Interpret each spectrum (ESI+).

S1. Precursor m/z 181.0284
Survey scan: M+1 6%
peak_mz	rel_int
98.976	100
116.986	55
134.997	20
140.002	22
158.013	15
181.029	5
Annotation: Reads as calcium adduct ion (CaC6H9N2O2+). RT 17.4 min. CE 30.

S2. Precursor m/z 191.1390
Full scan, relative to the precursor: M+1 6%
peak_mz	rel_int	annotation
84.081	83	C5H10N+
108.905	5
128.107	6	C7H14NO+
130.086	100	C6H12NO2+ (piece *CCCCC(N)C(=O)O)
146.118	9	C7H16NO2+
148.112	4
149.931	4
191.139	46	C8H19N2O3+ (precursor)
Annotation: Likely 2-amino-6-(2-hydroxyethylamino)hexanoic acid, NC(CCCCNCCO)C(=O)O (C8H18N2O3, [M+H]+). Likely class: Carboxylic acids and derivatives. RT 17.4 min. CE 30.
Possible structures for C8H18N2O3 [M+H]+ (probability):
  2-amino-6-(2-hydroxyethylamino)hexanoic acid, NC(CCCCNCCO)C(=O)O (0.74)
  something else (0.26)

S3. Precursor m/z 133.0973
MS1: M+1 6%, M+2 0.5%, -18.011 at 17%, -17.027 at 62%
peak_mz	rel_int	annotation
70.066	100	C4H8N+
115.087	7	C5H11N2O+
116.071	42	C5H10NO2+
Annotation: Likely Ornithine, NCCCC(N)C(=O)O (C5H12N2O2, [M+H]+). Likely class: Carboxylic acids and derivatives. RT 17.4 min. CE 30.
Possible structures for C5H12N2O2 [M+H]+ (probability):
  Ornithine, NCCCC(N)C(=O)O (0.83)
  something else (0.17)

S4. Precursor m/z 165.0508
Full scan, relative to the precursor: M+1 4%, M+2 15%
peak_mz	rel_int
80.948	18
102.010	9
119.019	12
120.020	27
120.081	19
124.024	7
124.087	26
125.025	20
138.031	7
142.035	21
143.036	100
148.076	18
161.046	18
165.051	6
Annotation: Reads as magnesium adduct ion (MgC6H9N2O2+). A better scan would help confirm this. RT 17.4 min. CE 30.

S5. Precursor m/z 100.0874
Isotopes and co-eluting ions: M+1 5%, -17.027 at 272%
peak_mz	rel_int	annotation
55.055	5
56.050	13	C3H6N+
57.045	3
82.066	8
83.061	100	C4H7N2+
83.086	5
100.087	51	C4H10N3+ (precursor)
Annotation: Likely formula C4H9N3 ([M+H]+, ion C4H10N3+). RT 17.4 min. CE 30.

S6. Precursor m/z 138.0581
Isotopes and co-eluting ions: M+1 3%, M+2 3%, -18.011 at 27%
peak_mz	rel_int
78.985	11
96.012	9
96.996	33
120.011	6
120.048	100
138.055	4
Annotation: Mass differences fit H2O to 120.048, C3H9N to 78.985. No formula scored well. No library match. RT 17.4 min. CE 30.

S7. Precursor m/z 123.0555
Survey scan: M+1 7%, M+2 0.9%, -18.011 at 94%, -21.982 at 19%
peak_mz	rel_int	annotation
78.034	1	C5H4N+
80.050	18	C5H6N+
96.045	5	C5H6NO+
106.029	1	C6H4NO+
123.056	100	C6H7N2O+ (precursor)
Annotation: Tentatively Nicotinamide, NC(=O)c1cccnc1 (C6H6N2O, [M+H]+). Likely class: Pyridines and derivatives. RT 17.4 min. CE 30.
Possible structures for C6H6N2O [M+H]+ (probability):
  Nicotinamide, NC(=O)c1cccnc1 (0.65)
  something else (0.35)

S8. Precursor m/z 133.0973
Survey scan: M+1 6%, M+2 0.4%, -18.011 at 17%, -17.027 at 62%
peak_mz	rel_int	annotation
70.066	100	C4H8N+
115.087	6	C5H11N2O+
116.071	45	C5H10NO2+
Annotation: Likely Ornithine, NCCCC(N)C(=O)O (C5H12N2O2, [M+H]+). Likely class: Carboxylic acids and derivatives. RT 17.4 min. CE 30.
Possible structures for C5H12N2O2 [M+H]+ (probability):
  Ornithine, NCCCC(N)C(=O)O (0.83)
  something else (0.17)

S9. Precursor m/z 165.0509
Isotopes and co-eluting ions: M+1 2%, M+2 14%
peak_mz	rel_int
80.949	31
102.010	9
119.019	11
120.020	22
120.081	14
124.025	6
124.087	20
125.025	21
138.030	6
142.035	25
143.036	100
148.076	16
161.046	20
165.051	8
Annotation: Reads as magnesium adduct ion (MgC6H9N2O2+). A better scan would help confirm this. RT 17.4 min. CE 30.

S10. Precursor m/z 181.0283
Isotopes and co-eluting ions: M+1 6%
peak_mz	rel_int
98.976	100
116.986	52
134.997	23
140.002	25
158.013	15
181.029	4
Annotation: Reads as calcium adduct ion (CaC6H9N2O2+). RT 17.4 min. CE 30.

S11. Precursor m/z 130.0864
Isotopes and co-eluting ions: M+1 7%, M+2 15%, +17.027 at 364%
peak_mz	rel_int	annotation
84.081	100	C5H10N+
130.086	28	C6H12NO2+ (precursor)
Annotation: Likely formula C6H11NO2 ([M+H]+, ion C6H12NO2+). RT 17.4 min. CE 30.

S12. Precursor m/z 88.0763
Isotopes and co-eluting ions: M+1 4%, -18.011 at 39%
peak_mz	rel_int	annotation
53.039	5	C4H5+
53.902	2
59.050	16	C3H7O+
70.066	46	C4H8N+
71.050	19	C4H7O+
72.885	2
82.933	2
88.076	100	C4H10NO+ (precursor)
Annotation: Likely formula C4H9NO ([M+H]+, ion C4H10NO+). RT 17.4 min. CE 30.
Possible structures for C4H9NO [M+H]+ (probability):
  3-aminobut-3-en-2-ol, C=C(N)C(C)O (0.12)
  1-aminobut-3-en-1-ol, C=CCC(N)O (0.04)
  2-methylazetidin-2-ol, CC1(O)CCN1 (0.04)
  something else (0.80)

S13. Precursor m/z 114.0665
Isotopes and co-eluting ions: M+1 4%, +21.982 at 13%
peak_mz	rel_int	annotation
70.066	3
72.045	2	C3H6NO+
79.055	2
86.061	2
86.072	15	C3H8N3+
97.051	2
104.082	2
114.067	100	C4H8N3O+ (precursor)
Annotation: [M+H]+ of C4H7N3O; a weak lead is Creatinine, CN1CC(=O)NC1=N or something close to it. Likely class: Carboxylic acids and derivatives. RT 17.5 min. CE 30.
Possible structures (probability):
  Creatinine, CN1CC(=O)NC1=N as [M+H]+ (0.37)
  Creatine, CN(CC(=O)O)C(=N)N as [M+H-H2O]+ (0.07)
  something else (0.56)

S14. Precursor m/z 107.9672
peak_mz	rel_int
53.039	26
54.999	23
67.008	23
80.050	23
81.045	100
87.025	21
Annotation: No formula scored well. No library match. RT 17.5 min. CE 30.

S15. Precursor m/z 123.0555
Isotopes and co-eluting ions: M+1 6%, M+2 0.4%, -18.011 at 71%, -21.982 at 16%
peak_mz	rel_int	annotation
78.034	1	C5H4N+
80.050	20	C5H6N+
96.045	6	C5H6NO+
106.029	1	C6H4NO+
123.056	100	C6H7N2O+ (precursor)
Annotation: Tentatively Nicotinamide, NC(=O)c1cccnc1 (C6H6N2O, [M+H]+). Likely class: Pyridines and derivatives. RT 17.5 min. CE 30.
Possible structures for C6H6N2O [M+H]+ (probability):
  Nicotinamide, NC(=O)c1cccnc1 (0.65)
  something else (0.35)

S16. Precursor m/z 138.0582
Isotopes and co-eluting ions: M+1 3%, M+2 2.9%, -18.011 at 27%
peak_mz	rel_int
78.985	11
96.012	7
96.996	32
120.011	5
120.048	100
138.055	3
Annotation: Mass differences fit H2O to 120.048, C3H9N to 78.985. No formula scored well. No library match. RT 17.5 min. CE 30.

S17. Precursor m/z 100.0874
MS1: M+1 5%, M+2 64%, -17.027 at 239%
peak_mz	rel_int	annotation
55.055	5
56.050	10	C3H6N+
57.046	5	C2H5N2+
82.066	3
83.061	100	C4H7N2+
83.086	5
100.087	55	C4H10N3+ (precursor)
Annotation: Likely formula C4H9N3 ([M+H]+, ion C4H10N3+). RT 17.5 min. CE 30.

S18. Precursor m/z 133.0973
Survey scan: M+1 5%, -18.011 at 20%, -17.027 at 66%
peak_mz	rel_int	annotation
70.066	100	C4H8N+
115.087	7	C5H11N2O+
116.071	39	C5H10NO2+
Annotation: Likely Ornithine, NCCCC(N)C(=O)O (C5H12N2O2, [M+H]+). RT 17.5 min. CE 30.
Possible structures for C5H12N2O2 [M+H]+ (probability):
  Ornithine, NCCCC(N)C(=O)O (0.83)
  something else (0.17)

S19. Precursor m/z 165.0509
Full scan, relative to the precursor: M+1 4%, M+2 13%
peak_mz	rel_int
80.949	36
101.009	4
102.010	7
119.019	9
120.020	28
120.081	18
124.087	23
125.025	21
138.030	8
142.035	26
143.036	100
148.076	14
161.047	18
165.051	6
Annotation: Reads as magnesium adduct ion (MgC6H9N2O2+). A better scan would help confirm this. RT 17.5 min. CE 30.

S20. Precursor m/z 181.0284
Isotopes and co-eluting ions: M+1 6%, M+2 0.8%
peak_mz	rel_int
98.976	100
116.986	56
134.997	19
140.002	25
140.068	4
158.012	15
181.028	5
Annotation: Reads as calcium adduct ion (CaC6H9N2O2+). RT 17.5 min. CE 30.

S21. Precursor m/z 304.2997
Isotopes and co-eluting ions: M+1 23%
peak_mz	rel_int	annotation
58.066	7	C3H8N+
91.055	30	C7H7+
212.237	33	C14H30N+
304.300	100	C21H38N+ (precursor)
Annotation: [M]+ of C21H38N; a weak lead is Benzododecinium, CCCCCCCCCCCC[N+](C)(C)Cc1ccccc1 or something close to it. Likely class: Benzene and substituted derivatives. RT 17.5 min. CE 30.
Possible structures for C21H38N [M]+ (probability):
  Benzododecinium, CCCCCCCCCCCC[N+](C)(C)Cc1ccccc1 (0.53)
  something else (0.47)

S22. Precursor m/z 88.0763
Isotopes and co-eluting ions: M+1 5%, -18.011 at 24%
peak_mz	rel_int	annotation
53.039	4	C4H5+
56.990	2
58.066	2	C3H8N+
59.050	15	C3H7O+
70.066	52	C4H8N+
71.050	14	C4H7O+
88.076	100	C4H10NO+ (precursor)
Annotation: Likely formula C4H9NO ([M+H]+, ion C4H10NO+). RT 17.5 min. CE 30.
Possible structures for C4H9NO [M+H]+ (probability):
  3-aminobut-3-en-2-ol, C=C(N)C(C)O (0.12)
  1-aminobut-3-en-1-ol, C=CCC(N)O (0.04)
  2-methylazetidin-2-ol, CC1(O)CCN1 (0.04)
  something else (0.80)

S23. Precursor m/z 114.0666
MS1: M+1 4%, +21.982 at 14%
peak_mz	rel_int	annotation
68.050	1
70.066	2
72.045	2	C3H6NO+
79.055	2
86.072	16	C3H8N3+
97.077	2
104.082	2
111.915	1
114.067	100	C4H8N3O+ (precursor)
Annotation: [M+H]+ of C4H7N3O; a weak lead is Creatinine, CN1CC(=O)NC1=N or something close to it. RT 17.5 min. CE 30.
Possible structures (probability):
  Creatinine, CN1CC(=O)NC1=N as [M+H]+ (0.38)
  Creatine, CN(CC(=O)O)C(=N)N as [M+H-H2O]+ (0.07)
  something else (0.55)

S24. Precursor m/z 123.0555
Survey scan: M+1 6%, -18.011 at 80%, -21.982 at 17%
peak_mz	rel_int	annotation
78.034	1	C5H4N+
80.050	17	C5H6N+
96.045	5	C5H6NO+
106.029	2	C6H4NO+
123.056	100	C6H7N2O+ (precursor)
Annotation: Tentatively Nicotinamide, NC(=O)c1cccnc1 (C6H6N2O, [M+H]+). RT 17.5 min. CE 30.
Possible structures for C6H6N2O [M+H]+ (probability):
  Nicotinamide, NC(=O)c1cccnc1 (0.65)
  something else (0.35)

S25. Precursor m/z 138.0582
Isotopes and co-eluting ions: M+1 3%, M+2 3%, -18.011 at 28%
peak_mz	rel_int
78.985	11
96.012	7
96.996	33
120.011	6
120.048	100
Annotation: Mass differences fit H2O to 120.048, C3H9N to 78.985. No formula scored well. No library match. RT 17.5 min. CE 30.

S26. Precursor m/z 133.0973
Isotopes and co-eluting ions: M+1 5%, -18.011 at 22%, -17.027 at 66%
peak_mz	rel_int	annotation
70.066	100	C4H8N+
115.087	5	C5H11N2O+
116.071	46	C5H10NO2+
Annotation: Likely Ornithine, NCCCC(N)C(=O)O (C5H12N2O2, [M+H]+). Likely class: Carboxylic acids and derivatives. RT 17.5 min. CE 30.
Possible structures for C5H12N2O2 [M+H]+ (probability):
  Ornithine, NCCCC(N)C(=O)O (0.83)
  something else (0.17)

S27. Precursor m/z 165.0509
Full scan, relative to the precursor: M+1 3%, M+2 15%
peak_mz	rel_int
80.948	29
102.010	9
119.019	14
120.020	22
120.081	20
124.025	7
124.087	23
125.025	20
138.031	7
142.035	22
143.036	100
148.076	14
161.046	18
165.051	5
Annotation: Reads as magnesium adduct ion (MgC6H9N2O2+). A better scan would help confirm this. RT 17.5 min. CE 30.

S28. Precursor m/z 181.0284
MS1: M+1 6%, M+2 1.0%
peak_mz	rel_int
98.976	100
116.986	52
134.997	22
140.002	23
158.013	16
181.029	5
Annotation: Reads as calcium adduct ion (CaC6H9N2O2+). RT 17.5 min. CE 30.

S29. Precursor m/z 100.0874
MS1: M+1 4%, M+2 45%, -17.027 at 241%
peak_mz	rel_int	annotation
56.050	10	C3H6N+
57.045	4
83.061	100	C4H7N2+
83.086	5
100.087	53	C4H10N3+ (precursor)
Annotation: Likely formula C4H9N3 ([M+H]+, ion C4H10N3+). RT 17.5 min. CE 30.

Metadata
Species: Mus musculus
Instrument: Thermo Q Exactive HF-X Orbitrap
Extract: acetonitrile/methanol/water 4/4/2
Method: HILIC positive mode
Genotype: hepatic Pptc7 knockout
Treatment: fasting 18 h
Material: Liver
This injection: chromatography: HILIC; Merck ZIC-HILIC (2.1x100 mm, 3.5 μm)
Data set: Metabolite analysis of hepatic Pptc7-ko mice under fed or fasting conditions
